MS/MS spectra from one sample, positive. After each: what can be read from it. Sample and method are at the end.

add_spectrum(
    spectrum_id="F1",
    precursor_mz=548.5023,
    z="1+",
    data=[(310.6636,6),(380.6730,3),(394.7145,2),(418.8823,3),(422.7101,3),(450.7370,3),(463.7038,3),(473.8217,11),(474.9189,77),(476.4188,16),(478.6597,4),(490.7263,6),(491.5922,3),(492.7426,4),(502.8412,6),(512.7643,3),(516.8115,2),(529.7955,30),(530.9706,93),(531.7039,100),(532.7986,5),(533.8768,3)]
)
Ion formula probably C35H66NO3+. A better scan would help confirm this. Much of the strong signal is not assigned to this ion. It comes off at 62.8 min.

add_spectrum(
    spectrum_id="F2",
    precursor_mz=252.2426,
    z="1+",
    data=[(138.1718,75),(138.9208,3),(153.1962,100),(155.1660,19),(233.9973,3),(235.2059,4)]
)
Composition C15H30N3+; not identified further. A better scan would help confirm this. Much of the strong signal is not assigned to this ion. It comes off at 62.8 min.

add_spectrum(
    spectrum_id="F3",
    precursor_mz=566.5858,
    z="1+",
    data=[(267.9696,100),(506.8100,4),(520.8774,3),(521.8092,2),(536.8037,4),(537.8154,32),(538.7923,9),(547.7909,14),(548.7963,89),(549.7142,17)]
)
Ion formula probably C37H76NO2+. It comes off at 62.9 min.

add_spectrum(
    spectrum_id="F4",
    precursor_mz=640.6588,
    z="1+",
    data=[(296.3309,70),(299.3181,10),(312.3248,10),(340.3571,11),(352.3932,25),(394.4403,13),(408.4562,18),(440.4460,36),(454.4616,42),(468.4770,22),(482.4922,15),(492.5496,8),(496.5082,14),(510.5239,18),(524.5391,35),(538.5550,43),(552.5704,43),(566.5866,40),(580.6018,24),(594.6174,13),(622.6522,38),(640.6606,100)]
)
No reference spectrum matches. Tentative formulas, best first: C41H86NO3+ (100% of fragment height). Under C41H86NO3+: fragments: 622.6522 C41H84NO2+, 594.6174 C39H80NO2+, 580.6018 C38H78NO2+, 566.5866 C37H76NO2+, 552.5704 C36H74NO2+, 538.5550 C35H72NO2+, 524.5391 C34H70NO2+, 510.5239 C33H68NO2+, 496.5082 C32H66NO2+, 492.5496 C34H70N+, 482.4922 C31H64NO2+, 468.4770 C30H62NO2+, 454.4616 C29H60NO2+, 440.4460 C28H58NO2+, 408.4562 C28H58N+, 394.4403 C27H56N+, 352.3932 C24H50N+, 340.3571 C22H46NO+, 312.3248 C20H42NO+, 296.3309 C20H42N+. Losses from the precursor: H2O to 622.6522, C2H6O to 594.6174. It comes off at 63.0 min.

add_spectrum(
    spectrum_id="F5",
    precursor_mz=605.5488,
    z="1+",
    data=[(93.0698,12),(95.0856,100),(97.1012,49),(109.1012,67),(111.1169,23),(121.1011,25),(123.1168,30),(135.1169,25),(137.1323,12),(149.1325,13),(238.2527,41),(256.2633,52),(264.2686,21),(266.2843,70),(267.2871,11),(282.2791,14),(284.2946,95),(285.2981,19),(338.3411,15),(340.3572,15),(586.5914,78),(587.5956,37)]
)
Composition C39H73O4+; not identified further. A better scan would help confirm this. It comes off at 63.2 min.

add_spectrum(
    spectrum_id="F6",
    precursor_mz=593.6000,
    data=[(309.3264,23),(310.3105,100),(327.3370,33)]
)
[M+H]+ of C38H76N2O2; probably CCCCCCCCCCCCCCCCCC(=O)NCCNC(=O)CCCCCCCCCCCCCCCCC or a near isomer. Likely class: Fatty Acyls. It comes off at 63.2 min.
Ranked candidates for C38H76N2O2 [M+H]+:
- CCCCCCCCCCCCCCCCCC(=O)NCCNC(=O)CCCCCCCCCCCCCCCCC: 0.75
- something else: 0.25
Peak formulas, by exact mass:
- 309.3264 C20H41N2+
- 310.3105 C20H40NO+
- 327.3370 C20H43N2O+

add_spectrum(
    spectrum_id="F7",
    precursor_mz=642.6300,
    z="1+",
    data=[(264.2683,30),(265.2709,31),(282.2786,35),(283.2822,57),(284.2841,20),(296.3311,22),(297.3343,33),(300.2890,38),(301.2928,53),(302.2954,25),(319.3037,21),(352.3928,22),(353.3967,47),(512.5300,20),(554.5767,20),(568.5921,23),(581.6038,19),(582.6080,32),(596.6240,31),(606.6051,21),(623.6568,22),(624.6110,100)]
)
Reads as inorganic or metal-containing ion. A better scan would help confirm this. It comes off at 63.2 min.

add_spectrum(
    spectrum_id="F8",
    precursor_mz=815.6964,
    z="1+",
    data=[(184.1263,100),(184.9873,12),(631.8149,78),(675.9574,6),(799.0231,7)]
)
Ion formula probably C47H96N2O6P+. A better scan would help confirm this. It comes off at 63.3 min.

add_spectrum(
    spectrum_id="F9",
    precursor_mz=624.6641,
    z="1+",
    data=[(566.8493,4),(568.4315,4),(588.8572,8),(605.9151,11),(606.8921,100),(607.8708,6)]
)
Ion formula probably C41H86NO2+. A better scan would help confirm this. It comes off at 63.3 min.

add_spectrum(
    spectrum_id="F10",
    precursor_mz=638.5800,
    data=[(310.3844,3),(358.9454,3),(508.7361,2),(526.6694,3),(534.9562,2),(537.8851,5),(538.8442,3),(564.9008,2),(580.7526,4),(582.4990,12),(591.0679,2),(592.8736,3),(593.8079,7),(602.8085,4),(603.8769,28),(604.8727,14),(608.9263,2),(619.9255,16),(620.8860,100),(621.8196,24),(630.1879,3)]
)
Composition C41H77NNaO2+; not identified further. This ion alone may not settle the call. It comes off at 63.3 min.

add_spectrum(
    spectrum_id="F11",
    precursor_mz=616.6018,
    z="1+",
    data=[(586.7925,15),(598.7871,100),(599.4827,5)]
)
Composition C41H78NO2+; not identified further. A better scan would help confirm this. Much of the strong signal is not assigned to this ion. It comes off at 63.3 min.

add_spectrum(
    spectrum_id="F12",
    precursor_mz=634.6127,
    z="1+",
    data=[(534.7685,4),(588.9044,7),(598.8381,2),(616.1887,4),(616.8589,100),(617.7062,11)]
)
Composition C41H80NO3+; not identified further. A better scan would help confirm this. Much of the strong signal is not assigned to this ion. It comes off at 63.3 min.

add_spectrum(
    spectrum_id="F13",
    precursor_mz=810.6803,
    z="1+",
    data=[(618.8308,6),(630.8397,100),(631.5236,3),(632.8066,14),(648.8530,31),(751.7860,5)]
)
Ion formula probably C48H92NO8+. Much of the strong signal is not assigned to this ion. It comes off at 63.3 min.

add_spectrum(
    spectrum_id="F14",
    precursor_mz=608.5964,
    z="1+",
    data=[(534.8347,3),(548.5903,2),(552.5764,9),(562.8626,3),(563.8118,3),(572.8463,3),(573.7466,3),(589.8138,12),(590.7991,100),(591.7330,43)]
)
Ion formula probably C39H78NO3+. A better scan would help confirm this. It comes off at 63.4 min.

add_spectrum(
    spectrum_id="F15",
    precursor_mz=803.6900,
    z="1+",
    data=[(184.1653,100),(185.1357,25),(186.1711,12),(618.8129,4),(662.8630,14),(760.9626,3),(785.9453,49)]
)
Ion formula probably C46H94N2O6P+. What was isolated is the M+2 isotope of that ion. It comes off at 63.4 min.

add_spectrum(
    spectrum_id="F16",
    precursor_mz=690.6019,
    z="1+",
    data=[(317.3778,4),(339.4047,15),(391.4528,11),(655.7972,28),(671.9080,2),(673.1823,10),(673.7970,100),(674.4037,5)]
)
Composition C43H80NO5+; not identified further. A better scan would help confirm this. Much of the strong signal is not assigned to this ion. It comes off at 63.4 min.

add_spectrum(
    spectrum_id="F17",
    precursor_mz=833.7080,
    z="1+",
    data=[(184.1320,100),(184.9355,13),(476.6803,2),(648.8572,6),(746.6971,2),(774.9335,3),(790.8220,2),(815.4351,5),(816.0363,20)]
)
Ion formula probably C47H98N2O7P+. A better scan would help confirm this. It comes off at 63.6 min.
Peak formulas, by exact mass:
- 184.1320 C10H18NO2+

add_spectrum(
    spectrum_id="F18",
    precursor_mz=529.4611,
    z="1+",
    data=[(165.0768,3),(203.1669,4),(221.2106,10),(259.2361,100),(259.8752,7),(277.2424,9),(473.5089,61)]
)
Composition C35H61O3+; not identified further. A better scan would help confirm this. Much of the strong signal is not assigned to this ion. It comes off at 63.7 min.

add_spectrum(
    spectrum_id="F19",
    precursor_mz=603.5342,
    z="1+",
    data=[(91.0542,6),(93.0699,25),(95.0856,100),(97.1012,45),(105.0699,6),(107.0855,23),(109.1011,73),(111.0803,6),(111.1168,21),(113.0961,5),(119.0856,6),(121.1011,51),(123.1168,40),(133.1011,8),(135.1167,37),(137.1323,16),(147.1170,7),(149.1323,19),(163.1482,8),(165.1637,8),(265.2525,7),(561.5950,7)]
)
Ion C39H71O4+, likely [M+H-H2O]+ of C39H72O5; structure open. Likely class: Glycerolipids. It comes off at 63.7 min.
Peak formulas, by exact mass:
- 91.0542 C7H7+
- 93.0699 C7H9+
- 95.0856 C7H11+
- 97.1012 C7H13+
- 105.0699 C8H9+
- 107.0855 C8H11+
- 109.1011 C8H13+
- 111.0803 C7H11O+
- 111.1168 C8H15+
- 113.0961 C7H13O+
- 119.0856 C9H11+
- 121.1011 C9H13+
- 123.1168 C9H15+
- 133.1011 C10H13+
- 135.1167 C10H15+
- 137.1323 C10H17+
- 147.1170 C11H15+
- 149.1323 C11H17+
- 163.1482 C12H19+
- 165.1637 C12H21+
- 265.2525 C18H33O+

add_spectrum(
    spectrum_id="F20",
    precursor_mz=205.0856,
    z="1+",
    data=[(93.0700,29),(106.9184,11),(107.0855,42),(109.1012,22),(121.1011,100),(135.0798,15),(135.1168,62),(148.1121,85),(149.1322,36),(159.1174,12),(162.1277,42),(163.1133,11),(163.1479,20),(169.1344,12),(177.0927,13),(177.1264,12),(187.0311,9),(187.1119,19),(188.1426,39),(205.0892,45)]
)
Ion formula probably C12H13O3+. This spectrum alone may not be enough to confirm it. It comes off at 63.7 min.

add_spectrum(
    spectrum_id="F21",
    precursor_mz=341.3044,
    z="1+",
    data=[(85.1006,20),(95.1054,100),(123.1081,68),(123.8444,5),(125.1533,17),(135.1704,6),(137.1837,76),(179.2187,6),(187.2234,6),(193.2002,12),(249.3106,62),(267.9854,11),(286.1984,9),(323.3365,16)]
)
Composition C21H41O3+; not identified further. A better scan would help confirm this. It comes off at 63.8 min.

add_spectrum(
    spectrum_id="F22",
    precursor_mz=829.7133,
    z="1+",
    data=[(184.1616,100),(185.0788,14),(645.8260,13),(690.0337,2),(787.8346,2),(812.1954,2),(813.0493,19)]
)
Ion formula probably C48H98N2O6P+. Much of the strong signal is not assigned to this ion. It comes off at 63.8 min.

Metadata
Organism: Homo sapiens
Acquired on: LTQ Orbitrap Velos
Run details: time: 48 h; material: primary human airway epithelial cells; method: lipidomics LC-MS/MS positive mode, HSS T3 column, LTQ Orbitrap Velos; treatment: mock infection
Dataset: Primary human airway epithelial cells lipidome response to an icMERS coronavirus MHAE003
